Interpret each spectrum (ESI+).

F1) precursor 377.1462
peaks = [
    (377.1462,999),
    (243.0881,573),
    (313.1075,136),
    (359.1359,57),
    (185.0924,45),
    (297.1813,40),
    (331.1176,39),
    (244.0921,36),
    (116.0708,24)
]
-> Likely Riboflavin, Cc1cc2nc3c(=O)[nH]c(=O)nc-3n(CC(O)C(O)C(O)CO)c2cc1C (C17H20N4O6, [M+H]+). Class: Pteridines and derivatives. Confidence 0.86. Observed at 2.4 min.
Possible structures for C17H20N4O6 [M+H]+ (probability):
  Riboflavin, Cc1cc2nc3c(=O)[nH]c(=O)nc-3n(CC(O)C(O)C(O)CO)c2cc1C (0.86)
  not listed (0.14)
Peak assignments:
  116.0708 C5H10NO2+
  185.0924 C8H13N2O3+
  243.0881 C12H11N4O2+
  359.1359 C17H19N4O5+
  377.1462 C17H21N4O6+ (precursor)

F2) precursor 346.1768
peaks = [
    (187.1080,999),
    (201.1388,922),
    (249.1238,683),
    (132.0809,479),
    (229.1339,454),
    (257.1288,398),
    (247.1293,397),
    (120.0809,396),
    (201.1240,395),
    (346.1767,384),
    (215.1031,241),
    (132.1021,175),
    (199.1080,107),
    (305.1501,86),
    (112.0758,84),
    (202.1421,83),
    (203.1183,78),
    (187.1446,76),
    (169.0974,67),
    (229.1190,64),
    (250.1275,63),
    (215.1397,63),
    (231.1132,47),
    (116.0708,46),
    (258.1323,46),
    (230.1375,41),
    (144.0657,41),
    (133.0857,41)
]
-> Formula candidates: C18H24N3O4+, score 0.87. The first would be C18H23N3O4 as [M+H]+. If C18H24N3O4+: main product ions: 305.1501 C16H21N2O4+, 257.1288 C15H17N2O2+, 249.1238 C13H17N2O3+, 231.1132 C13H15N2O2+, 229.1339 C14H17N2O+, 229.1190 C10H17N2O4+, 215.1397 C10H19N2O3+, 215.1031 C9H15N2O4+, 203.1183 C12H15N2O+, 201.1388 C13H17N2+, 201.1240 C9H17N2O3+, 199.1080 C9H15N2O3+, 187.1446 C9H19N2O2+, 187.1080 C8H15N2O3+, 169.0974 C8H13N2O2+, 144.0657 C6H10NO3+, 132.1021 C6H14NO2+, 132.0809 C9H10N+, 120.0809 C8H10N+, 116.0708 C5H10NO2+, 112.0758 C6H10NO+. Observed at 2.1 min.

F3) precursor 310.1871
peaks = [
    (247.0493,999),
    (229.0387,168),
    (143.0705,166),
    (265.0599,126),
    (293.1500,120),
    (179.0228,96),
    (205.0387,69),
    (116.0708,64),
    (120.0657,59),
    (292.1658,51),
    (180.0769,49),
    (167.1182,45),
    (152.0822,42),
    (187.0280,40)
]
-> Fragments with one fitting formula: 120.0657 C4H10NO3+, 116.0708 C5H10NO2+. Observed at 1.9 min.

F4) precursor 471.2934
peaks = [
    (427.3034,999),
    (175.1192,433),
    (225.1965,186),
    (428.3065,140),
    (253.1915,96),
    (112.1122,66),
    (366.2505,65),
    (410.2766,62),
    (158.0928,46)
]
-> Losses from the precursor: CO2 to 427.3034. Fragments with one fitting formula: 112.1122 C7H14N+. Observed at 2.3 min.

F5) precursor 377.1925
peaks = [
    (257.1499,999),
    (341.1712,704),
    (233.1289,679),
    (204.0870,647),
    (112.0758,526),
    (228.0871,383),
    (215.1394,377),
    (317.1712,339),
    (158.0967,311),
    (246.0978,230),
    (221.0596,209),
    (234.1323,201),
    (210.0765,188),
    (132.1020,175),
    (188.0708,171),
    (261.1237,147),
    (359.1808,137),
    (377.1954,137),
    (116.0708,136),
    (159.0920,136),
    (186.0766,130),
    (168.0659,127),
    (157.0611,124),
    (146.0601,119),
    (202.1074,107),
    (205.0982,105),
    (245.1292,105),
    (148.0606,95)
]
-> Ion formula probably C16H29N2O8+. Confidence 0.65. Observed at 1.9 min.
Peak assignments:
  112.0758 C6H10NO+
  116.0708 C5H10NO2+
  132.1020 C6H14NO2+
  146.0601 C9H8NO+
  148.0606 C5H10NO4+
  157.0611 C6H9N2O3+
  158.0967 C11H12N+
  159.0920 C10H11N2+
  168.0659 C8H10NO3+
  186.0766 C8H12NO4+
  188.0708 C11H10NO2+
  202.1074 C9H16NO4+
  204.0870 C8H14NO5+
  205.0982 C11H13N2O2+
  215.1394 C10H19N2O3+
  228.0871 C10H14NO5+
  233.1289 C13H17N2O2+
  245.1292 C14H17N2O2+
  246.0978 C10H16NO6+
  257.1499 C12H21N2O4+
  261.1237 C14H17N2O3+
  317.1712 C14H25N2O6+
  341.1712 C16H25N2O6+
  359.1808 C16H27N2O7+
  377.1954 C16H29N2O8+ (precursor)

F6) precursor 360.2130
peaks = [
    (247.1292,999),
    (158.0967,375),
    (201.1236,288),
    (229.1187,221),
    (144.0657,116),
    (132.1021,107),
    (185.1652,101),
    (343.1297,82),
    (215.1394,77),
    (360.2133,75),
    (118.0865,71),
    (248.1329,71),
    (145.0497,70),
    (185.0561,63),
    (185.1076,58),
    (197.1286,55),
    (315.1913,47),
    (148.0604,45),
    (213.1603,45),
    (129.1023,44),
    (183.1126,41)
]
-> [M+H]+ of C16H29N3O6; a weak lead is Ile-Glu-Val, CCC(C)C(N)C(=O)NC(CCC(=O)O)C(=O)NC(C(=O)O)C(C)C or something close to it. Confidence 0.50. Observed at 2.2 min.
Peak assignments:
  118.0865 C5H12NO2+
  129.1023 C6H13N2O+
  132.1021 C6H14NO2+
  144.0657 C6H10NO3+
  145.0497 C6H9O4+
  148.0604 C5H10NO4+
  158.0967 C11H12N+
  183.1126 C9H15N2O2+
  185.0561 C7H9N2O4+
  185.1076 C12H13N2+
  185.1652 C10H21N2O+
  197.1286 C10H17N2O2+
  201.1236 C9H17N2O3+
  213.1603 C11H21N2O2+
  215.1394 C10H19N2O3+
  229.1187 C10H17N2O4+
  247.1292 C10H19N2O5+
  315.1913 C15H27N2O5+
  360.2133 C16H30N3O6+ (precursor)

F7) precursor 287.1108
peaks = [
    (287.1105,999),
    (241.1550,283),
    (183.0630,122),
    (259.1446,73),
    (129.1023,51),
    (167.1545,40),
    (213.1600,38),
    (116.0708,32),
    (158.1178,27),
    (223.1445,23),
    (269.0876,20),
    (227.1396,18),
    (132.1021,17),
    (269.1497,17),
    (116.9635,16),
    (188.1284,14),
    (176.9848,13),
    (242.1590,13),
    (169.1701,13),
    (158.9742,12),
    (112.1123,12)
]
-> Fragments with one fitting formula: 132.1021 C6H14NO2+, 129.1023 C6H13N2O+, 116.0708 C5H10NO2+. Observed at 2.0 min.

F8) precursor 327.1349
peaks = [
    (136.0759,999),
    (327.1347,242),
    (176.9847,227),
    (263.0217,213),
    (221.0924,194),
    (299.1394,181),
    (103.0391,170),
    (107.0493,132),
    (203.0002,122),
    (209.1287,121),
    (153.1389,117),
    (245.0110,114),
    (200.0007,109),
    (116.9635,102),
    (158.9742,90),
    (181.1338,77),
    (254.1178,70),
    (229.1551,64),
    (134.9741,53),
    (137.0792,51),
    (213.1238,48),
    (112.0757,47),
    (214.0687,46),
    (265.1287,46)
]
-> Likely formula C18H18N2O4 ([M+H]+, ion C18H19N2O4+). A better scan would help confirm this. Confidence 0.72. Observed at 1.8 min.
Possible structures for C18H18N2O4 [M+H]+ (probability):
  O=C1NC(Cc2ccc(O)cc2)C(=O)NC1Cc1ccc(O)cc1 (0.47)
  not listed (0.53)
Peak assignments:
  103.0391 C4H7O3+
  107.0493 C7H7O+
  112.0757 C6H10NO+
  136.0759 C8H10NO+
  221.0924 C11H13N2O3+
  254.1178 C16H16NO2+
  299.1394 C17H19N2O3+
  327.1347 C18H19N2O4+ (precursor)

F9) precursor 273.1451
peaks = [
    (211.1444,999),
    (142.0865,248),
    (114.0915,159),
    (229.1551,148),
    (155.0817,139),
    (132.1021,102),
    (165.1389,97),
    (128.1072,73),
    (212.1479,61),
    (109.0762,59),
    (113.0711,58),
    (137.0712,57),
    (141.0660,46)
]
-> Likely formula C12H20N2O5 ([M+H]+, ion C12H21N2O5+). Confidence 0.74. Observed at 2.3 min.
Peak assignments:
  109.0762 C6H9N2+
  113.0711 C5H9N2O+
  114.0915 C6H12NO+
  128.1072 C7H14NO+
  132.1021 C6H14NO2+
  137.0712 C7H9N2O+
  141.0660 C6H9N2O2+
  142.0865 C7H12NO2+
  155.0817 C7H11N2O2+
  165.1389 C10H17N2+
  211.1444 C11H19N2O2+
  229.1551 C11H21N2O3+

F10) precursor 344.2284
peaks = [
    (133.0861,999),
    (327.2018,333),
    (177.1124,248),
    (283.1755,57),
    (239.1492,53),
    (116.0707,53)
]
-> Likely heptaethylene glycol, OCCOCCOCCOCCOCCOCCOCCO (C14H30O8, [M+NH4]+). Confidence 0.80. Observed at 2.0 min.
Possible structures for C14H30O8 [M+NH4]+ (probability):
  heptaethylene glycol, OCCOCCOCCOCCOCCOCCOCCO (0.80)
  not listed (0.20)
Peak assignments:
  133.0861 C6H13O3+
  177.1124 C8H17O4+
  239.1492 C10H23O6+
  283.1755 C12H27O7+
  327.2018 C14H31O8+

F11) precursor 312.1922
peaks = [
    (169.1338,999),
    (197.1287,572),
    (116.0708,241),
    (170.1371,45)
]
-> [M+H]+ of C15H25N3O4; a weak lead is Pro-Val-Pro, CC(C)C(NC(=O)C1CCCN1)C(=O)N1CCCC1C(=O)O or something close to it. Confidence 0.52. Observed at 1.9 min.
Possible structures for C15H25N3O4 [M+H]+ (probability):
  Pro-Val-Pro, CC(C)C(NC(=O)C1CCCN1)C(=O)N1CCCC1C(=O)O (0.30)
  Val-pro-pro, CC(C)C(N)C(=O)N1CCCC1C(=O)N1CCCC1C(=O)O (0.11)
  not listed (0.59)
Peak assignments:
  116.0708 C5H10NO2+
  169.1338 C9H17N2O+
  197.1287 C10H17N2O2+

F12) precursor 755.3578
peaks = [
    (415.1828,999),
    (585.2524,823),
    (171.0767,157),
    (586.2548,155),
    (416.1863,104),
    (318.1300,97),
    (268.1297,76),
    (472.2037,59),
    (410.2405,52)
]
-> Ion formula probably C32H51N8O13+. Confidence 0.68. Observed at 2.0 min.
Peak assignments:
  171.0767 C7H11N2O3+
  268.1297 C12H18N3O4+
  410.2405 C19H32N5O5+

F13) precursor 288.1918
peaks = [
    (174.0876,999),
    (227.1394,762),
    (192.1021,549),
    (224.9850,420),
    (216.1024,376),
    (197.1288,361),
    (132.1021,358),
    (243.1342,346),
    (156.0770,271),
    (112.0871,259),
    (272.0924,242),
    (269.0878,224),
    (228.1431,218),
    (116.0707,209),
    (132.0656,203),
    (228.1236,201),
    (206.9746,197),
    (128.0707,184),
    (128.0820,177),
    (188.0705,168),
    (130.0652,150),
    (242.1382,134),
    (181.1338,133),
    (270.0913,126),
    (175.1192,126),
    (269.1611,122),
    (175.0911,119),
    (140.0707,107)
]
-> Losses from the precursor: C2H7N to 243.1342, C3H9NO2 to 197.1288. Fragments with one fitting formula: 174.0876 C6H12N3O3+, 156.0770 C6H10N3O2+, 140.0707 C7H10NO2+, 132.1021 C6H14NO2+, 132.0656 C5H10NO3+, 128.0820 C5H10N3O+, 128.0707 C6H10NO2+, 116.0707 C5H10NO2+, 112.0871 C5H10N3+. Formula candidates: C13H26N3O4+, score 0.15. Observed at 2.2 min.

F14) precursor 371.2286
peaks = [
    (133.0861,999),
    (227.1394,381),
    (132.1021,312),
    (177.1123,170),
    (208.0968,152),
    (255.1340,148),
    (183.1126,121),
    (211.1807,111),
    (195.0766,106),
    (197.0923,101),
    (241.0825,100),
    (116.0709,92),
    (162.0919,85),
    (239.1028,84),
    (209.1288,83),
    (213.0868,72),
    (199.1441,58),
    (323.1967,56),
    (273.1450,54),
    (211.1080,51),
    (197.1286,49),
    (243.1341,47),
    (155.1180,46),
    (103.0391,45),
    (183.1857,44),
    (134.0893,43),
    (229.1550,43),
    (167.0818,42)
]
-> Ion formula probably C16H35O9+. A better scan would help confirm this. Some main peaks are unassigned, so the spectrum may be mixed. Observed at 2.3 min.

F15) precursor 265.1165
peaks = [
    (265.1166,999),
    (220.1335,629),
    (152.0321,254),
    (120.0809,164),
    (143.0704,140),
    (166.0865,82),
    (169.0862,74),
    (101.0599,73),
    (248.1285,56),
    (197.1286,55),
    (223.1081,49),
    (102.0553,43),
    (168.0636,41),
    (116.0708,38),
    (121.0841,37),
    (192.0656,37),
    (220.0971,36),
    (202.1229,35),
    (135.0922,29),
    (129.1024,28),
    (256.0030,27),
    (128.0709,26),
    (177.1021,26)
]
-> Likely formula C11H18N2O4 ([M+Na]+, ion C11H18N2NaO4+). A better scan would help confirm this. Confidence 0.81. Observed at 2.0 min.
Peak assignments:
  101.0599 C5H9O2+
  102.0553 C4H8NO2+
  116.0708 C5H10NO2+
  120.0809 C8H10N+
  128.0709 C6H10NO2+
  129.1024 C6H13N2O+
  135.0922 C8H11N2+
  143.0704 C7H11O3+
  152.0321 C5H7NNaO3+
  166.0865 C9H12NO2+
  168.0636 C6H11NNaO3+
  169.0862 C9H13O3+
  177.1021 C10H13N2O+
  192.0656 C10H10NO3+
  197.1286 C10H17N2O2+
  223.1081 C11H15N2O3+
  265.1166 C11H18N2NaO4+ (precursor)

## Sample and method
Sample origin: Mitsuaria sp. BK037
Instrument: Q Exactive
Study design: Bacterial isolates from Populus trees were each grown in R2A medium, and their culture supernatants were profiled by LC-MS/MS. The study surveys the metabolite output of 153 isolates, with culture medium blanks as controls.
Sample metadata: method: C18 reverse phase, positive mode, Q Exactive; material: culture supernatant; extract: methanol-water (1:1); medium: R2A; strain: Mitsuaria sp. BK037
Dataset: Populus trees 153 microbial isolates
MassIVE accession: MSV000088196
